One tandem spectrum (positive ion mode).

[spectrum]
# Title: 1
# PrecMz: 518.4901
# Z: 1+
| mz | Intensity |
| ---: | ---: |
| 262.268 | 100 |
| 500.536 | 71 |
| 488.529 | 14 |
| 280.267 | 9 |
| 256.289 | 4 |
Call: Ion formula C34H64NO2+; adduct and structure open. A better scan would help confirm this. Eluted at 53.2 min.

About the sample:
Organism or sample type: Homo sapiens
Instrument: LTQ Orbitrap Velos
Preparation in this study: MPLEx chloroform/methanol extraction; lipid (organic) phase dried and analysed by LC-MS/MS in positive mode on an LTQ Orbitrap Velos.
This injection: time: 3 hours; treatment: MERS-CoV delta35 mutant infection; material: Calu-3 2B4 cells; method: lipidomics, positive mode
Project: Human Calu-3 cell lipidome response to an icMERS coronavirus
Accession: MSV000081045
